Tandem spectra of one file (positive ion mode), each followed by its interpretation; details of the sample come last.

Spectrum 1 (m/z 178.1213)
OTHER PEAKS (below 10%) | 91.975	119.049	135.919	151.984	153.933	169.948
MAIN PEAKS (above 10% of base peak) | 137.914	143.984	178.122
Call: Ion formula probably C11H16NO+. This scan alone may not settle the call. tR 9.5 min.

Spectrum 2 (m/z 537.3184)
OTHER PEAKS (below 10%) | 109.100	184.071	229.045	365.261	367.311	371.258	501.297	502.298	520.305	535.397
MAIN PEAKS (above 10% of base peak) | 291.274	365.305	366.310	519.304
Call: Likely the lipid LPG 20:2 (C26H49O9P, [M+H]+). tR 9.6 min.
Annotated peaks: m/z 109.100 C8H13+; m/z 229.045 C6H14O7P+; m/z 365.305 C23H41O3+; m/z 501.297 C26H46O7P+; m/z 519.304 C26H48O8P+

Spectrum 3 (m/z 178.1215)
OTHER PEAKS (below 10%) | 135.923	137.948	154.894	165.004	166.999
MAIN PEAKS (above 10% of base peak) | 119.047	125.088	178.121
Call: Ion formula probably C11H16NO+. tR 9.6 min.

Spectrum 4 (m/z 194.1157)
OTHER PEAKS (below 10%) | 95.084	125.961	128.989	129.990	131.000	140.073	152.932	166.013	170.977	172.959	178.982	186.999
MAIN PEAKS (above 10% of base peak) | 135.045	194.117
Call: Composition C11H16NO2+; not identified further. This scan alone may not settle the call. tR 9.6 min.

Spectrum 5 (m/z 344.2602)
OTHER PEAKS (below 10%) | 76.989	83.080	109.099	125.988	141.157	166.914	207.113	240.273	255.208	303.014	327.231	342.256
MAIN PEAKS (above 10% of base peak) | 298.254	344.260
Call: Mass differences fit NH3 to 327.231, CH2O2 to 298.254. tR 9.6 min.

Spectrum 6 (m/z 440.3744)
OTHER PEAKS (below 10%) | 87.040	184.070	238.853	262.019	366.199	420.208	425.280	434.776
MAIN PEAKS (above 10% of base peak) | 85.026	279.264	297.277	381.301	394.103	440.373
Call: Mass differences fit C3H9N to 381.301. tR 9.6 min.

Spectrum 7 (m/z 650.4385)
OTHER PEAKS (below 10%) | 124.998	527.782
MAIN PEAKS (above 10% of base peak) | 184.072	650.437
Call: C33H65NO9P+; most likely C33H64NO9P as [M+H]+. No structure assigned. Class: Glycerophospholipids. tR 9.7 min.
Annotated peaks: m/z 124.998 C2H6O4P+; m/z 184.072 C5H15NO4P+; m/z 650.437 C33H65NO9P+ (precursor)

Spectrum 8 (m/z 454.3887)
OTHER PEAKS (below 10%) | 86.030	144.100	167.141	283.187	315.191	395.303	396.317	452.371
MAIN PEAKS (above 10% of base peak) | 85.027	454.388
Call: A weak lead: CAR 20:1, C27H52NO4, [M]+. tR 9.7 min.
Annotated peaks: m/z 85.027 C4H5O2+; m/z 144.100 C7H14NO2+; m/z 167.141 C11H19O+; m/z 283.187 C16H27O4+; m/z 454.388 C27H52NO4+ (precursor)

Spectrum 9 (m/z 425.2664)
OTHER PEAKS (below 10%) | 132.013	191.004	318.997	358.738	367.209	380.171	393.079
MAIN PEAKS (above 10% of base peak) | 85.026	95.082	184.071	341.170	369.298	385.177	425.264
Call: Ion formula probably C25H38NaO4+. Another ion of the same compound would help confirm this. tR 9.7 min.
Annotated peaks: m/z 85.026 C2H6NaO2+; m/z 341.170 C19H26NaO4+; m/z 425.264 C25H38NaO4+ (precursor)

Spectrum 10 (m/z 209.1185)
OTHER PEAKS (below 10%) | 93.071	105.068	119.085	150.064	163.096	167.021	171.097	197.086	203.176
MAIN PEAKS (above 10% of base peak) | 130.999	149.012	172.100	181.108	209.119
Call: By mass alone: 119.085 C9H11+. tR 9.7 min.

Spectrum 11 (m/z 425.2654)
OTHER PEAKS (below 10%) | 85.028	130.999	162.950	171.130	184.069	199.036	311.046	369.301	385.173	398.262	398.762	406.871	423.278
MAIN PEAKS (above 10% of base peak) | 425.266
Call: Ion formula probably C25H38NaO4+. Another ion of the same compound would help confirm this. tR 9.7 min.

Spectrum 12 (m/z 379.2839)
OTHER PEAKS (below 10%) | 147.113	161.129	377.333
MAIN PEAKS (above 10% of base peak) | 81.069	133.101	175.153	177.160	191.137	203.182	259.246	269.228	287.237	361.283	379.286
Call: By mass alone: 133.101 C10H13+. tR 9.7 min.

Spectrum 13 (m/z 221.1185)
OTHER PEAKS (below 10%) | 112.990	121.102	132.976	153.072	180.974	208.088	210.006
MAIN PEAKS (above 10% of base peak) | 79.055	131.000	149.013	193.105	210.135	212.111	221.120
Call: By mass alone: 121.102 C9H13+, 79.055 C6H7+. tR 9.7 min.

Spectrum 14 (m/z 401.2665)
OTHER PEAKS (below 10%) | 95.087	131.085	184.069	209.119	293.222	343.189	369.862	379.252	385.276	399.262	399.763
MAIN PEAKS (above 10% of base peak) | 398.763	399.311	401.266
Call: Composition C23H38NaO4+; not identified further. Another ion of the same compound would help confirm this. tR 9.7 min.

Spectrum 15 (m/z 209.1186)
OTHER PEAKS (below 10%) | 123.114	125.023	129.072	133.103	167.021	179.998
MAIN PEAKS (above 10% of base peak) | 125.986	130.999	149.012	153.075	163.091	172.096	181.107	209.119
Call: No confident match or formula. tR 9.7 min.

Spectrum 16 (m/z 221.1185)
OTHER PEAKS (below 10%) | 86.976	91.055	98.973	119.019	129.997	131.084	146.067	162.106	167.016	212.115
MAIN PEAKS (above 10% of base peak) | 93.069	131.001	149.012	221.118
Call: Ion formula probably C13H17O3+. Possibly formed in the source. tR 9.7 min.

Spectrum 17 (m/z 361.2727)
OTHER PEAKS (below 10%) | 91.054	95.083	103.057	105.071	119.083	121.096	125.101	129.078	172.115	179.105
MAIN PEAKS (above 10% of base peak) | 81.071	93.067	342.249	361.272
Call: Ion formula probably C23H37O3+. tR 9.7 min.

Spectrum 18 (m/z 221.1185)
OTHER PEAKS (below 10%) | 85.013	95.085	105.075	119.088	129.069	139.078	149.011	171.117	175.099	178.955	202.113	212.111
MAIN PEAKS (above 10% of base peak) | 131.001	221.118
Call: Ion formula probably C13H17O3+. Possibly formed in the source. tR 9.8 min.

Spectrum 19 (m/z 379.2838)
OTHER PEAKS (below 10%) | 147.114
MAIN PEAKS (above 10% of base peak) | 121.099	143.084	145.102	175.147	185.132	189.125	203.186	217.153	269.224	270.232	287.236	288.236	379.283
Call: C23H39O4+; most likely C23H38O4 as [M+H]+. No structure assigned. tR 9.8 min.
Annotated peaks: m/z 143.084 C11H11+; m/z 175.147 C13H19+; m/z 185.132 C14H17+; m/z 189.125 C13H17O+; m/z 269.224 C20H29+; m/z 287.236 C20H31O+; m/z 379.283 C23H39O4+ (precursor)

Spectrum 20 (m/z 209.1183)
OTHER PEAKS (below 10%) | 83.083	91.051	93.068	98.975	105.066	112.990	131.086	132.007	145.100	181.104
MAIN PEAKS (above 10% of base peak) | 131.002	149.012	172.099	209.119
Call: By mass alone: 145.100 C11H13+. tR 9.8 min.

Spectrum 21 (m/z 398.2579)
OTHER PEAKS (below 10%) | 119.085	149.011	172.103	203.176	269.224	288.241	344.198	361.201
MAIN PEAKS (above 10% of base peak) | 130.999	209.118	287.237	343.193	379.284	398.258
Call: By mass alone: 119.085 C9H11+. tR 9.8 min.

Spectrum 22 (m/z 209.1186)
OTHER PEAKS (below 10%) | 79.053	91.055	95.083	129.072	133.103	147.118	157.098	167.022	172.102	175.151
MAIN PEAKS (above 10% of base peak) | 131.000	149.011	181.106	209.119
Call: By mass alone: 91.055 C7H7+. tR 9.8 min.

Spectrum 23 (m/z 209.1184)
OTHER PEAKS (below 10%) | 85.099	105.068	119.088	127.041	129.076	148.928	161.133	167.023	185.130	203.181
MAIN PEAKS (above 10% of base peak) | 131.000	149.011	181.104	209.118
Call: Not annotated. tR 9.9 min.

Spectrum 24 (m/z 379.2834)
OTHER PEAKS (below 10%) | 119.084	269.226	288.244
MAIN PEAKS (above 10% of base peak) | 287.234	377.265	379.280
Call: Composition C23H39O4+; not identified further. tR 9.9 min.

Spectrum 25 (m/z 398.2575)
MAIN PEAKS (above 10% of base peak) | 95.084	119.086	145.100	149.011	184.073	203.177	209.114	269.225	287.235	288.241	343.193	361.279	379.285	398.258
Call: Not annotated. tR 9.9 min.

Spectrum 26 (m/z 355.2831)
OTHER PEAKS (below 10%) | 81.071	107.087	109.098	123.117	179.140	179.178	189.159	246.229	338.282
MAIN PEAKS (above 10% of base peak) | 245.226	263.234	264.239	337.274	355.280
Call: Likely the lipid MG 18:2 (C21H38O4, [M+H]+). tR 9.9 min.
Annotated peaks: m/z 123.117 C9H15+; m/z 179.178 C13H23+; m/z 245.226 C18H29+; m/z 263.234 C18H31O+; m/z 337.274 C21H37O3+; m/z 355.280 C21H39O4+ (precursor)

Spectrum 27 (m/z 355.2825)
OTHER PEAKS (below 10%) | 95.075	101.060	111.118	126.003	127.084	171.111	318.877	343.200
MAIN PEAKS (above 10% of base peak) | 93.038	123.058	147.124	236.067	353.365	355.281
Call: Ion formula probably C21H39O4+. tR 9.9 min.

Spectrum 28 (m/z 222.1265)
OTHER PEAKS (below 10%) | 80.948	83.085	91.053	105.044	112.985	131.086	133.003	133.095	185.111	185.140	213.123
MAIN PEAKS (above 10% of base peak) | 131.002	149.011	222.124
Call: By mass alone: 83.085 C6H11+. tR 10.0 min.

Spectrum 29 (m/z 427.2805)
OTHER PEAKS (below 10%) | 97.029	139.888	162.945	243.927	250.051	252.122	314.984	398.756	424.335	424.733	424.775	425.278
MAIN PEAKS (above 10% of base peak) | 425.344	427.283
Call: Ion formula probably C25H40NaO4+. Another ion of the same compound would help confirm this. tR 10.0 min.

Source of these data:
Source: Mus musculus
MS platform: maXis
Health: autism spectrum disorder model
Project: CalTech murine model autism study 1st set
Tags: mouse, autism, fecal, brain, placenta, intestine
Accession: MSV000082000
